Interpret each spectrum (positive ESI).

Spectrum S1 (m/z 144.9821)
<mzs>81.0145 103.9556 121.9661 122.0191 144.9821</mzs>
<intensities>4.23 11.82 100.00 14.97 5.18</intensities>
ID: Likely inorganic or metal-containing ion. Eluted at 9.9 min.

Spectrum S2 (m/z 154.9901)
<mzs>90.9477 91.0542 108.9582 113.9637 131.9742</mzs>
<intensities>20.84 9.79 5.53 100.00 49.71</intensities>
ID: Likely inorganic or metal-containing ion. Eluted at 9.9 min.

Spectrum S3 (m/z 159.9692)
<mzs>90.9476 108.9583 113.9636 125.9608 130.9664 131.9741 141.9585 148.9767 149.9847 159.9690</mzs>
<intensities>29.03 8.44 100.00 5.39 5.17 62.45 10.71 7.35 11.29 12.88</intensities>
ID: Likely inorganic or metal-containing ion. Eluted at 10.0 min.

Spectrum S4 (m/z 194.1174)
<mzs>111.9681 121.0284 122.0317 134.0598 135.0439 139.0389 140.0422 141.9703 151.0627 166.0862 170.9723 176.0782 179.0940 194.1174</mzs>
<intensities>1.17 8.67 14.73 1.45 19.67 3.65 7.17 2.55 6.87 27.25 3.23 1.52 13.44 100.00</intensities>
<label>"" "C7H5O2+" "" "C8H8NO+" "C8H7O2+" "" "" "" "C8H9NO2+•" "C9H12NO2+" "" "" "C10H13NO2+•" "precursor"</label>
ID: C11H16NO2+; most likely C11H15NO2 as [M+H]+. No structure assigned. Eluted at 10.0 min.
Possible structures for C11H15NO2 [M+H]+ (probability): Ethyl 4-(dimethylamino)benzoate, CCOC(=O)c1ccc(N(C)C)cc1: 0.38; 2-(C,N-dimethylcarbonimidoyl)-5-ethoxyphenol, CCOc1ccc(C(C)=NC)c(O)c1: 0.04; not listed: 0.58

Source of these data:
Species: Homo sapiens
Mass spectrometer: Q Exactive
Preparation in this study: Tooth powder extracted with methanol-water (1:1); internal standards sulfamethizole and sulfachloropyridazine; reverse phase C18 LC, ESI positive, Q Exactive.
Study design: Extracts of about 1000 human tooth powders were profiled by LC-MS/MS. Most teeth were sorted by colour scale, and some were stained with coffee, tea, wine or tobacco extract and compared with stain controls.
Clinical group: no disease reported
Method: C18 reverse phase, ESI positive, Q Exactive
Material: tooth powder
Extract: methanol-water (1:1)
Dataset: phase2 1000 teeth
